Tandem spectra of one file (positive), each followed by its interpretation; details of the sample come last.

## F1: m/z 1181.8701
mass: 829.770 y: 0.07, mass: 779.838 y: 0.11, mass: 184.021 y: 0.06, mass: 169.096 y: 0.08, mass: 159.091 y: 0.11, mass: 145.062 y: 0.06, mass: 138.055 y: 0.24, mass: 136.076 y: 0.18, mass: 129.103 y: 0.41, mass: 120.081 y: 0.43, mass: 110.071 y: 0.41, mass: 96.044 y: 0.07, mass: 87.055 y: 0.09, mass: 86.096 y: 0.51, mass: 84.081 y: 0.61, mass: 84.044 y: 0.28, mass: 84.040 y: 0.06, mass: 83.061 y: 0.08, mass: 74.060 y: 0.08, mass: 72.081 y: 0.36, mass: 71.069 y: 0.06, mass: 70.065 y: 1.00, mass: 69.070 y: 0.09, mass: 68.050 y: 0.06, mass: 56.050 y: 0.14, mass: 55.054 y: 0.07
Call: Small ions: 159.091 C10H11N2+, 138.055 C7H8NO2+, 110.071 C5H8N3+, 96.044 C5H6NO+, 87.055 C3H7N2O+, 86.096 C5H12N+, 84.081 C5H10N+, 84.044 C4H6NO+, 83.061 C4H7N2+, 74.060 C3H8NO+, 72.081 C4H10N+, 70.065 C4H8N+, 69.070 C5H9+, 68.050 C4H6N+, 56.050 C3H6N+, 55.054 C4H7+. Possible markers: 110.071 (histidine immonium), 86.096 (leucine or isoleucine immonium), 84.081 (lysine or pipecolate immonium). Retention time: 5.3 min.

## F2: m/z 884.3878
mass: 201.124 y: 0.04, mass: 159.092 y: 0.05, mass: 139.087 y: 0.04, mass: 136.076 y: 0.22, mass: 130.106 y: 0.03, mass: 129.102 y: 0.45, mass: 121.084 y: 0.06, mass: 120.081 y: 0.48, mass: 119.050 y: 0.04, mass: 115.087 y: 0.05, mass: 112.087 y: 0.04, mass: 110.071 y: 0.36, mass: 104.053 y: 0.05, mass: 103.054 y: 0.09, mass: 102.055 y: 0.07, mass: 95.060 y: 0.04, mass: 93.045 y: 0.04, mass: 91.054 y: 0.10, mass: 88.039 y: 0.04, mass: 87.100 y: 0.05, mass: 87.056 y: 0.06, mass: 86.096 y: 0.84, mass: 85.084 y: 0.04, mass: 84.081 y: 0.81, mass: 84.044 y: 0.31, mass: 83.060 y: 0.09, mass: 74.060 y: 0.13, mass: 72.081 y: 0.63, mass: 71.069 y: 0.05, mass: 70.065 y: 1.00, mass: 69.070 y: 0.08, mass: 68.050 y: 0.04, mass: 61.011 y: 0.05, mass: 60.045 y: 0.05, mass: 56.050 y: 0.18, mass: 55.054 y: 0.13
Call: Small ions: 110.071 C5H8N3+, 103.054 C8H7+, 102.055 C4H8NO2+, 91.054 C7H7+, 87.056 C3H7N2O+, 86.096 C5H12N+, 84.081 C5H10N+, 84.044 C4H6NO+, 83.060 C4H7N2+, 74.060 C3H8NO+, 72.081 C4H10N+, 70.065 C4H8N+, 69.070 C5H9+, 60.045 C2H6NO+, 56.050 C3H6N+, 55.054 C4H7+. Possible markers: 110.071 (histidine immonium), 86.096 (leucine or isoleucine immonium), 84.081 (lysine or pipecolate immonium). Retention time: 5.3 min.

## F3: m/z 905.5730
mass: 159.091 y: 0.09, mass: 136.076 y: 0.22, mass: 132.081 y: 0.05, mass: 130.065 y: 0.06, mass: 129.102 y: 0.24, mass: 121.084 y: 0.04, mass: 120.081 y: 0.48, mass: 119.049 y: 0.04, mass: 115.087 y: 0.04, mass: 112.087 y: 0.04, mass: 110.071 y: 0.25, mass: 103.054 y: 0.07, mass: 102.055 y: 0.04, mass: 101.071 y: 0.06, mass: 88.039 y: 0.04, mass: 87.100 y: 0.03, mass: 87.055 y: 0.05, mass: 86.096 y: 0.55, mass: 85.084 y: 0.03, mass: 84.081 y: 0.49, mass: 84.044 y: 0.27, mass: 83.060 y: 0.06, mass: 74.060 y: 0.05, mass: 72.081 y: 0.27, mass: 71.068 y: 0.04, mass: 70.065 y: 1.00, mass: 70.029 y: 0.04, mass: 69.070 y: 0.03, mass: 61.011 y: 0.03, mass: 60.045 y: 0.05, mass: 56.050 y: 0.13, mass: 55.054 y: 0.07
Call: Small ions: 159.091 C10H11N2+, 130.065 C9H8N+, 110.071 C5H8N3+, 103.054 C8H7+, 101.071 C4H9N2O+, 87.055 C3H7N2O+, 86.096 C5H12N+, 84.081 C5H10N+, 84.044 C4H6NO+, 83.060 C4H7N2+, 74.060 C3H8NO+, 72.081 C4H10N+, 70.065 C4H8N+, 56.050 C3H6N+, 55.054 C4H7+. Possible markers: 110.071 (histidine immonium), 86.096 (leucine or isoleucine immonium), 84.081 (lysine or pipecolate immonium). Retention time: 5.3 min.

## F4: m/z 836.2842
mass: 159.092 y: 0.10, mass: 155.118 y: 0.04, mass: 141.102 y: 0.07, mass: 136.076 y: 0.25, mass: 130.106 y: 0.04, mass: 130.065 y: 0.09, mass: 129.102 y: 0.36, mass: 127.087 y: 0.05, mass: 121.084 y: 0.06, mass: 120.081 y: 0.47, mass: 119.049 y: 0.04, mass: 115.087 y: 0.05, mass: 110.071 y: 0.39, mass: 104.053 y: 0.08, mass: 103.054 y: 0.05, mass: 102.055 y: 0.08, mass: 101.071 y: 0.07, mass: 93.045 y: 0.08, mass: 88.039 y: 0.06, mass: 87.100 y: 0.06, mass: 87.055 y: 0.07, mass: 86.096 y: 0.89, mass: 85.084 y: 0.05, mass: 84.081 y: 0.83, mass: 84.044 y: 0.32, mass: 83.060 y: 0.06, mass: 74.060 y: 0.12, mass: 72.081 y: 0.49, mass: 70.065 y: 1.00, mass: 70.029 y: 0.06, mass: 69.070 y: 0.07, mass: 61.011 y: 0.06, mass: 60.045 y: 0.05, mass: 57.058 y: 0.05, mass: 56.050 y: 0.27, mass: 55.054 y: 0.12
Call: Small ions: 159.092 C10H11N2+, 141.102 C7H13N2O+, 130.065 C9H8N+, 115.087 C5H11N2O+, 110.071 C5H8N3+, 102.055 C4H8NO2+, 101.071 C4H9N2O+, 93.045 C5H5N2+, 88.039 C3H6NO2+, 87.055 C3H7N2O+, 86.096 C5H12N+, 84.081 C5H10N+, 84.044 C4H6NO+, 83.060 C4H7N2+, 74.060 C3H8NO+, 72.081 C4H10N+, 70.065 C4H8N+, 70.029 C3H4NO+, 69.070 C5H9+, 56.050 C3H6N+, 55.054 C4H7+. Possible markers: 110.071 (histidine immonium), 86.096 (leucine or isoleucine immonium), 84.081 (lysine or pipecolate immonium). Retention time: 5.3 min.

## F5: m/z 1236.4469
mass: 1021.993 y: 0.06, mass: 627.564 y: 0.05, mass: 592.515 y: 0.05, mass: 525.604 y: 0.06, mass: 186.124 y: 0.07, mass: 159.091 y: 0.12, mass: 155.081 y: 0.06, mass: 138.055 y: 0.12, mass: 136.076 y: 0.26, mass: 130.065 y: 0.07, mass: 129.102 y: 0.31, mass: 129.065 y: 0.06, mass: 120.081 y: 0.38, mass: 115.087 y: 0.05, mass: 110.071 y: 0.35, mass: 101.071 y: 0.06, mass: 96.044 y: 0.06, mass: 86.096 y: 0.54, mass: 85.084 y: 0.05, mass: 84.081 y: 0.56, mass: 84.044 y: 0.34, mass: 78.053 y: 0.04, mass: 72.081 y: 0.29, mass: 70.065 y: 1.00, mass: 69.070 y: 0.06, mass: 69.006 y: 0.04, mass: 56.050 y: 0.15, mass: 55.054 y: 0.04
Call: Small ions: 159.091 C10H11N2+, 138.055 C7H8NO2+, 130.065 C9H8N+, 129.065 C5H9N2O2+, 110.071 C5H8N3+, 101.071 C4H9N2O+, 86.096 C5H12N+, 84.081 C5H10N+, 84.044 C4H6NO+, 72.081 C4H10N+, 70.065 C4H8N+, 69.070 C5H9+, 56.050 C3H6N+. Possible markers: 110.071 (histidine immonium), 86.096 (leucine or isoleucine immonium), 84.081 (lysine or pipecolate immonium). Retention time: 5.3 min.

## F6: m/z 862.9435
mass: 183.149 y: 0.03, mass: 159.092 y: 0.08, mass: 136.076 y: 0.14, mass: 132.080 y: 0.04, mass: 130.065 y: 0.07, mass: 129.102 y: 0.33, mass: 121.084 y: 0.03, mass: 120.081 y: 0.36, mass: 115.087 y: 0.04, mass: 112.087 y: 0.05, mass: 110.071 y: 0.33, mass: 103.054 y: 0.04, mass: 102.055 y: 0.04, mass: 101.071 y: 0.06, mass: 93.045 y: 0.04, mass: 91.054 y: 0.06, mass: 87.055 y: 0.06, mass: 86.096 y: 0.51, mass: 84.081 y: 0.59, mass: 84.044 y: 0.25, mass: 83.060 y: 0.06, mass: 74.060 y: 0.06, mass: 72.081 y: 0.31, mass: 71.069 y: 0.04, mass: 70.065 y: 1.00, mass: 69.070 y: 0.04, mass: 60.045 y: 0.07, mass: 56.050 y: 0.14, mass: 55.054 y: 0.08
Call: Small ions: 159.092 C10H11N2+, 130.065 C9H8N+, 112.087 C5H10N3+, 110.071 C5H8N3+, 101.071 C4H9N2O+, 91.054 C7H7+, 87.055 C3H7N2O+, 86.096 C5H12N+, 84.081 C5H10N+, 84.044 C4H6NO+, 83.060 C4H7N2+, 74.060 C3H8NO+, 72.081 C4H10N+, 70.065 C4H8N+, 60.045 C2H6NO+, 56.050 C3H6N+, 55.054 C4H7+. Possible markers: 110.071 (histidine immonium), 86.096 (leucine or isoleucine immonium), 84.081 (lysine or pipecolate immonium). Retention time: 5.3 min.

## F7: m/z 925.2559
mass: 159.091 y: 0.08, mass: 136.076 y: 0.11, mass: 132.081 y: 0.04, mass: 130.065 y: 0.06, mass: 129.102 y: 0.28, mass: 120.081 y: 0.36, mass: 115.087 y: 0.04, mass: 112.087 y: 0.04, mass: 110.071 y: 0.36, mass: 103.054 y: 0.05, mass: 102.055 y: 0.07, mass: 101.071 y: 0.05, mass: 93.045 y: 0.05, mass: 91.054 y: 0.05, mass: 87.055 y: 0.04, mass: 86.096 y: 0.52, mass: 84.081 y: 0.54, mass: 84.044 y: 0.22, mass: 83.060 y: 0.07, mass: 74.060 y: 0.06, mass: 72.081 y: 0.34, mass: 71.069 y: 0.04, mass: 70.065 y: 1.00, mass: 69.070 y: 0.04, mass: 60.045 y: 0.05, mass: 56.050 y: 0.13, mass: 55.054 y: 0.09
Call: Small ions: 159.091 C10H11N2+, 130.065 C9H8N+, 110.071 C5H8N3+, 102.055 C4H8NO2+, 101.071 C4H9N2O+, 86.096 C5H12N+, 84.081 C5H10N+, 84.044 C4H6NO+, 83.060 C4H7N2+, 74.060 C3H8NO+, 72.081 C4H10N+, 70.065 C4H8N+, 60.045 C2H6NO+, 56.050 C3H6N+, 55.054 C4H7+. Possible markers: 110.071 (histidine immonium), 86.096 (leucine or isoleucine immonium), 84.081 (lysine or pipecolate immonium). Retention time: 5.3 min.

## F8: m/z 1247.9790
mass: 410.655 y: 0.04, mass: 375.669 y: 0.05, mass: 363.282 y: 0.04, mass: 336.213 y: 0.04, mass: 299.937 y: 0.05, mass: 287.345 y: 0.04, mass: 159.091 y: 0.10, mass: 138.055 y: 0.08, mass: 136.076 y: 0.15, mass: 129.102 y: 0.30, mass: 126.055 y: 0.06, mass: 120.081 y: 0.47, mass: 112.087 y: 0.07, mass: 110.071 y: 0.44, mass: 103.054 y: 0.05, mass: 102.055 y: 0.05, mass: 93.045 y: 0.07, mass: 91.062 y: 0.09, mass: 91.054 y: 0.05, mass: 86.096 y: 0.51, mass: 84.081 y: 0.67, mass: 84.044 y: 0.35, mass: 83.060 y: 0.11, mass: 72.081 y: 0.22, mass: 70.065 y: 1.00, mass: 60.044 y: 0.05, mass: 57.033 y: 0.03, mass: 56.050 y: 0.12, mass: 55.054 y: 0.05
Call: Small ions: 159.091 C10H11N2+, 138.055 C7H8NO2+, 126.055 C6H8NO2+, 112.087 C5H10N3+, 110.071 C5H8N3+, 102.055 C4H8NO2+, 93.045 C5H5N2+, 91.054 C7H7+, 86.096 C5H12N+, 84.081 C5H10N+, 84.044 C4H6NO+, 83.060 C4H7N2+, 72.081 C4H10N+, 70.065 C4H8N+, 56.050 C3H6N+, 55.054 C4H7+. Possible markers: 110.071 (histidine immonium), 86.096 (leucine or isoleucine immonium), 84.081 (lysine or pipecolate immonium). Retention time: 5.3 min.

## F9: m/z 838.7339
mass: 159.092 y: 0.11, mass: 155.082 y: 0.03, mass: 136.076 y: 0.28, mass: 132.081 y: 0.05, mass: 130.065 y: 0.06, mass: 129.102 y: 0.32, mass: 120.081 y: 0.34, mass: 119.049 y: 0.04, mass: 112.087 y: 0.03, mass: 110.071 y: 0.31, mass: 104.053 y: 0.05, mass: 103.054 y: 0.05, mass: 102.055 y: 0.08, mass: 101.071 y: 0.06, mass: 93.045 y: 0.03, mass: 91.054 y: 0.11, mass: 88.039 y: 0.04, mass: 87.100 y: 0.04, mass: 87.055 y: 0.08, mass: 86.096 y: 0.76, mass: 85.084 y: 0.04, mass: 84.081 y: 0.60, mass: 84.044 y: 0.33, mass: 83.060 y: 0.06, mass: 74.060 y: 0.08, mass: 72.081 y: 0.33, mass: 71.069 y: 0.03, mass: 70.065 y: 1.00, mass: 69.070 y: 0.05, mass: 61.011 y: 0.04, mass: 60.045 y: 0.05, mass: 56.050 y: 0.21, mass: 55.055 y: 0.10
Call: Small ions: 159.092 C10H11N2+, 130.065 C9H8N+, 110.071 C5H8N3+, 102.055 C4H8NO2+, 101.071 C4H9N2O+, 91.054 C7H7+, 87.055 C3H7N2O+, 86.096 C5H12N+, 84.081 C5H10N+, 84.044 C4H6NO+, 83.060 C4H7N2+, 74.060 C3H8NO+, 72.081 C4H10N+, 70.065 C4H8N+, 60.045 C2H6NO+, 56.050 C3H6N+, 55.055 C4H7+. Possible markers: 110.071 (histidine immonium), 86.096 (leucine or isoleucine immonium), 84.081 (lysine or pipecolate immonium). Retention time: 5.3 min.

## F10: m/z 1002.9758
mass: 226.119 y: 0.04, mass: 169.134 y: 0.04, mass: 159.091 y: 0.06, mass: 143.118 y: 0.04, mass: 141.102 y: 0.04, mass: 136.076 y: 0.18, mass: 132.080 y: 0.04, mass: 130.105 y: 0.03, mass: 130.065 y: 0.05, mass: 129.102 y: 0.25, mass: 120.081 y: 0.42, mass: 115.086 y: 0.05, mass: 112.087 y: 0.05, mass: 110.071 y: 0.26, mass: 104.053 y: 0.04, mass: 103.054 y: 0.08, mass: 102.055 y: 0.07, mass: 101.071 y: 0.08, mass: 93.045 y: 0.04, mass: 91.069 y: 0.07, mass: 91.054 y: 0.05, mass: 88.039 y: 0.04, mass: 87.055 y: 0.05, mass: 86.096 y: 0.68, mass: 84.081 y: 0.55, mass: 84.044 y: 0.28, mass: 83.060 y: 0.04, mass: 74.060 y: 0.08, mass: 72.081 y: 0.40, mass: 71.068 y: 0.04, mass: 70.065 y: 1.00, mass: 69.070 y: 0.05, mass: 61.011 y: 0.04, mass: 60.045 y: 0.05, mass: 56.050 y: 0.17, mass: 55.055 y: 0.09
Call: Small ions: 159.091 C10H11N2+, 112.087 C5H10N3+, 110.071 C5H8N3+, 103.054 C8H7+, 102.055 C4H8NO2+, 101.071 C4H9N2O+, 91.054 C7H7+, 86.096 C5H12N+, 84.081 C5H10N+, 84.044 C4H6NO+, 74.060 C3H8NO+, 72.081 C4H10N+, 70.065 C4H8N+, 69.070 C5H9+, 56.050 C3H6N+, 55.055 C4H7+. Possible markers: 110.071 (histidine immonium), 86.096 (leucine or isoleucine immonium), 84.081 (lysine or pipecolate immonium). Retention time: 5.3 min.

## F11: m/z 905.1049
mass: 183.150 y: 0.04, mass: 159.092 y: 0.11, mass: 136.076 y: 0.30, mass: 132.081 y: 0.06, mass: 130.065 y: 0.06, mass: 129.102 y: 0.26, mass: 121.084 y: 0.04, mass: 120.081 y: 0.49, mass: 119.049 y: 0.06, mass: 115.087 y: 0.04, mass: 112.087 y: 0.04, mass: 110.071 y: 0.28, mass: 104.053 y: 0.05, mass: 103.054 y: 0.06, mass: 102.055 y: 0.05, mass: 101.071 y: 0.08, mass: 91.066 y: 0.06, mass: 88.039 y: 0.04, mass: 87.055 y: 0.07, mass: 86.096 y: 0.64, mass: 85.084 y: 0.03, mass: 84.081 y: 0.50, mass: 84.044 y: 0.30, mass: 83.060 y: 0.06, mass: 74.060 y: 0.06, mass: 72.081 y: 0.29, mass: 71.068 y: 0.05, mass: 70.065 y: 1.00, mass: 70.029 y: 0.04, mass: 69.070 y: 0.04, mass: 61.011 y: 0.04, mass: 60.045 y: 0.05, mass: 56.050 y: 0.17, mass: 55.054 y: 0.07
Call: Small ions: 159.092 C10H11N2+, 132.081 C9H10N+, 130.065 C9H8N+, 110.071 C5H8N3+, 103.054 C8H7+, 102.055 C4H8NO2+, 101.071 C4H9N2O+, 87.055 C3H7N2O+, 86.096 C5H12N+, 84.081 C5H10N+, 84.044 C4H6NO+, 83.060 C4H7N2+, 74.060 C3H8NO+, 72.081 C4H10N+, 70.065 C4H8N+, 56.050 C3H6N+, 55.054 C4H7+. Possible markers: 110.071 (histidine immonium), 86.096 (leucine or isoleucine immonium), 84.081 (lysine or pipecolate immonium). Retention time: 5.3 min.

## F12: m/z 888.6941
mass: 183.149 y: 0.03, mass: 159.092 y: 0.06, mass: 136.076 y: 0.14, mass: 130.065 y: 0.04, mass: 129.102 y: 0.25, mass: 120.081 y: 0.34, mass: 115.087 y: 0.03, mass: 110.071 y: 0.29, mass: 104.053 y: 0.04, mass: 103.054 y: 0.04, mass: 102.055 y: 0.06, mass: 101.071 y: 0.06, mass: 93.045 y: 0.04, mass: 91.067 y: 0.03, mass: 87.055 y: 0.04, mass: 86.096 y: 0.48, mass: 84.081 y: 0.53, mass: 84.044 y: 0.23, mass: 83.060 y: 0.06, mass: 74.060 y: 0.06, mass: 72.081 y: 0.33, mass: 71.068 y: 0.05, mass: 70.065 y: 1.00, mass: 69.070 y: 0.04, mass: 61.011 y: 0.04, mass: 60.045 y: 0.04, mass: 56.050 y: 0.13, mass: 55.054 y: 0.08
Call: Small ions: 159.092 C10H11N2+, 110.071 C5H8N3+, 102.055 C4H8NO2+, 101.071 C4H9N2O+, 86.096 C5H12N+, 84.081 C5H10N+, 84.044 C4H6NO+, 83.060 C4H7N2+, 74.060 C3H8NO+, 72.081 C4H10N+, 70.065 C4H8N+, 56.050 C3H6N+, 55.054 C4H7+. Possible markers: 110.071 (histidine immonium), 86.096 (leucine or isoleucine immonium), 84.081 (lysine or pipecolate immonium). Retention time: 5.4 min.

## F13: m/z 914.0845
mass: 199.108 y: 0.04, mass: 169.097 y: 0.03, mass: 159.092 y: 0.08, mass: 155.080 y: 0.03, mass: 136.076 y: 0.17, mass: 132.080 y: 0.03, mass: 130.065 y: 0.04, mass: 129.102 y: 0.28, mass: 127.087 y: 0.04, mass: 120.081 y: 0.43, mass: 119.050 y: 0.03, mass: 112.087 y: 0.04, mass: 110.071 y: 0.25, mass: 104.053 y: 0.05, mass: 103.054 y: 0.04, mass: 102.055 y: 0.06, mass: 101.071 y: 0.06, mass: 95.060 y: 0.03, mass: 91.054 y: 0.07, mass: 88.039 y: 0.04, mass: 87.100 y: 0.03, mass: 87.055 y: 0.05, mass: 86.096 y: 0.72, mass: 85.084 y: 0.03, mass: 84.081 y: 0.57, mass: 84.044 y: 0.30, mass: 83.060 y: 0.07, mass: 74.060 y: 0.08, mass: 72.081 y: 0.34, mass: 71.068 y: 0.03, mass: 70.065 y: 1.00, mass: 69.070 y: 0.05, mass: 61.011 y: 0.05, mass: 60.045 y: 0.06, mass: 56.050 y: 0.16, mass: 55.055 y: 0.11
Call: Small ions: 159.092 C10H11N2+, 110.071 C5H8N3+, 102.055 C4H8NO2+, 101.071 C4H9N2O+, 91.054 C7H7+, 87.055 C3H7N2O+, 86.096 C5H12N+, 84.081 C5H10N+, 84.044 C4H6NO+, 83.060 C4H7N2+, 74.060 C3H8NO+, 72.081 C4H10N+, 70.065 C4H8N+, 69.070 C5H9+, 60.045 C2H6NO+, 56.050 C3H6N+, 55.055 C4H7+. Possible markers: 110.071 (histidine immonium), 86.096 (leucine or isoleucine immonium), 84.081 (lysine or pipecolate immonium). Retention time: 5.4 min.

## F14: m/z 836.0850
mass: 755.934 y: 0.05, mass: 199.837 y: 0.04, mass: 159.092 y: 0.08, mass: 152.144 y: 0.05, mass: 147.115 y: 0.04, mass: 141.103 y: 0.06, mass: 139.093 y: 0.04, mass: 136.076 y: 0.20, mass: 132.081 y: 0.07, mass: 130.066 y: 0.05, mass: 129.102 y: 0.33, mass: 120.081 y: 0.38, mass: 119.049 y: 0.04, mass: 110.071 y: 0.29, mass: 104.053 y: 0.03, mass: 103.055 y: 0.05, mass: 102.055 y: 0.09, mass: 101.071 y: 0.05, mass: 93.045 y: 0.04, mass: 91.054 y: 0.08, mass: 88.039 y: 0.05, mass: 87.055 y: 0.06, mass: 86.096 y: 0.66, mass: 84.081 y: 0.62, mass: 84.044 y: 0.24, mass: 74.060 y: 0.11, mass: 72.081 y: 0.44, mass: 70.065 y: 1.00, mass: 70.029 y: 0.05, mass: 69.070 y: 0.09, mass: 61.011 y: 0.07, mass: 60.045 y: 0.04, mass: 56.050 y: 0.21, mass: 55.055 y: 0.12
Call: Small ions: 159.092 C10H11N2+, 141.103 C7H13N2O+, 132.081 C9H10N+, 130.066 C9H8N+, 110.071 C5H8N3+, 102.055 C4H8NO2+, 101.071 C4H9N2O+, 91.054 C7H7+, 87.055 C3H7N2O+, 86.096 C5H12N+, 84.081 C5H10N+, 84.044 C4H6NO+, 74.060 C3H8NO+, 72.081 C4H10N+, 70.065 C4H8N+, 69.070 C5H9+, 56.050 C3H6N+, 55.055 C4H7+. Possible markers: 110.071 (histidine immonium), 86.096 (leucine or isoleucine immonium), 84.081 (lysine or pipecolate immonium). Retention time: 5.4 min.

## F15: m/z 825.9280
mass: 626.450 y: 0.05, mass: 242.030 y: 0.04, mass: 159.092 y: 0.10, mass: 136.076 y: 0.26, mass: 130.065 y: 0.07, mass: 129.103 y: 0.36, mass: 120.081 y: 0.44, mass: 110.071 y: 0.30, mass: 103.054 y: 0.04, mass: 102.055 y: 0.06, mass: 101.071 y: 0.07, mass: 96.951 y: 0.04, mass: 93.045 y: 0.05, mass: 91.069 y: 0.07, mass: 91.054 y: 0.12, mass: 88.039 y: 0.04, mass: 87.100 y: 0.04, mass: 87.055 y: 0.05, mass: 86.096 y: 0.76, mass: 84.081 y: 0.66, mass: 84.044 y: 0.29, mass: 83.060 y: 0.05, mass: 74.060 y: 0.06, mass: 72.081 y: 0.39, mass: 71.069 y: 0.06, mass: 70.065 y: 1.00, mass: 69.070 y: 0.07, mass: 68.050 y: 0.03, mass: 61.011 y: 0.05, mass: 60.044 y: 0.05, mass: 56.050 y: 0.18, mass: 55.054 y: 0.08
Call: Small ions: 159.092 C10H11N2+, 130.065 C9H8N+, 110.071 C5H8N3+, 102.055 C4H8NO2+, 101.071 C4H9N2O+, 93.045 C5H5N2+, 91.054 C7H7+, 86.096 C5H12N+, 84.081 C5H10N+, 84.044 C4H6NO+, 83.060 C4H7N2+, 74.060 C3H8NO+, 72.081 C4H10N+, 70.065 C4H8N+, 69.070 C5H9+, 56.050 C3H6N+, 55.054 C4H7+. Possible markers: 110.071 (histidine immonium), 86.096 (leucine or isoleucine immonium), 84.081 (lysine or pipecolate immonium). Retention time: 5.4 min.

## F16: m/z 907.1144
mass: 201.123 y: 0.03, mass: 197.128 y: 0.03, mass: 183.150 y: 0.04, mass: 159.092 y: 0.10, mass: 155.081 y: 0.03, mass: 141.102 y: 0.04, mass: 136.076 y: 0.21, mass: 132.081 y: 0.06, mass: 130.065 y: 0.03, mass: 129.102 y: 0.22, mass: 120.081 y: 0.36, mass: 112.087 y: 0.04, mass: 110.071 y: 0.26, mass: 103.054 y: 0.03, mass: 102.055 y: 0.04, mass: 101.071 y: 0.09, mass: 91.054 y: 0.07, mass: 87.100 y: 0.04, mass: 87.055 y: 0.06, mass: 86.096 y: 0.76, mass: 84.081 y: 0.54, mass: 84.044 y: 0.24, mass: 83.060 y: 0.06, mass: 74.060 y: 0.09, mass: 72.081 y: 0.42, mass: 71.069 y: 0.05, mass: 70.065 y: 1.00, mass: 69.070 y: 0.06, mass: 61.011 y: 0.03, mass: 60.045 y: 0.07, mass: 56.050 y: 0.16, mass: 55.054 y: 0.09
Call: Small ions: 159.092 C10H11N2+, 132.081 C9H10N+, 110.071 C5H8N3+, 101.071 C4H9N2O+, 91.054 C7H7+, 87.055 C3H7N2O+, 86.096 C5H12N+, 84.081 C5H10N+, 84.044 C4H6NO+, 83.060 C4H7N2+, 74.060 C3H8NO+, 72.081 C4H10N+, 70.065 C4H8N+, 69.070 C5H9+, 60.045 C2H6NO+, 56.050 C3H6N+, 55.054 C4H7+. Possible markers: 110.071 (histidine immonium), 86.096 (leucine or isoleucine immonium), 84.081 (lysine or pipecolate immonium). Retention time: 5.4 min.

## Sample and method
Organism or sample type: Mus musculus
Acquired on: Q Exactive
Run details: extract: 70% methanol; material: liver; genotype: Baat knockout
Project: BAAT knockout mouse metabolome
